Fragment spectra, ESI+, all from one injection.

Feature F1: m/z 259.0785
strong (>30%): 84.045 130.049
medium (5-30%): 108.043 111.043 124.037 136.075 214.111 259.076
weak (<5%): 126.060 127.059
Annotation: Low-mass fragments fit 130.049 C5H8NO3+, 84.045 C4H6NO+. It comes off at 0.3 min.

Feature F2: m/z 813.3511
strong (>30%): 150.999 [C5H4NaO4+] 459.272 477.280 519.294 579.313 813.351 [C37H58NaO18+ precursor]
medium (5-30%): 257.029 [C10H9O8+] 341.302 [C21H41O3+] 347.295 [C23H39O2+] 437.293 460.274 478.284 520.299 580.318
Annotation: Tentatively CCCCCCCCCCCCCCCCCC(=O)OCC(COC(=O)C(OC(C)=O)C(OC(C)=O)C(=O)O)OC(=O)C(OC(C)=O)C(OC(C)=O)C(=O)O or a related isomer (C37H58O18, [M+Na]+). It comes off at 8.8 min.
Chance of each structure for C37H58O18 [M+Na]+: CCCCCCCCCCCCCCCCCC(=O)OCC(COC(=O)C(OC(C)=O)C(OC(C)=O)C(=O)O)OC(=O)C(OC(C)=O)C(OC(C)=O)C(=O)O 0.56; something else 0.44

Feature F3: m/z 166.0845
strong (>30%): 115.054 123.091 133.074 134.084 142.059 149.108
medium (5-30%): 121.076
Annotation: Unassigned. It comes off at 3.0 min.

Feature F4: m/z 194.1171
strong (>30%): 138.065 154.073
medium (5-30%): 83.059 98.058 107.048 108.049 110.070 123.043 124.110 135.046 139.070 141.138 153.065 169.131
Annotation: Tentative composition C11H16NO2+. Another ion of the same compound would help confirm this. Much of the strong signal is not assigned to this ion. It comes off at 1.6 min.

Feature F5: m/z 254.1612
strong (>30%): 195.112 [C10H15N2O2+]
medium (5-30%): 98.060 [C5H8NO+] 125.069 148.074 167.117 [C9H15N2O+] 254.159 [C11H20N5O2+ precursor]
weak (<5%): 123.085 134.057 154.065
Annotation: Tentatively Verpacamide A, NC(N)=NCCCC1NC(=O)C2CCCN2C1=O or a related isomer (C11H19N5O2, [M+H]+). It comes off at 0.4 min.
Chance of each structure for C11H19N5O2 [M+H]+: Verpacamide A, NC(N)=NCCCC1NC(=O)C2CCCN2C1=O 0.57; something else 0.43

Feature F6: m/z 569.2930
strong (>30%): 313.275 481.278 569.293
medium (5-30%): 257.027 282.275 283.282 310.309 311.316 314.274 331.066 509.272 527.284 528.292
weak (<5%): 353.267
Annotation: Likely formula C27H46O11 ([M+Na]+, ion C27H46NaO11+). It comes off at 8.5 min.

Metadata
Source given for the study: food metagenome
Acquired on: maXis
Method: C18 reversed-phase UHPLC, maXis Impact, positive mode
Extract: ethanol
Data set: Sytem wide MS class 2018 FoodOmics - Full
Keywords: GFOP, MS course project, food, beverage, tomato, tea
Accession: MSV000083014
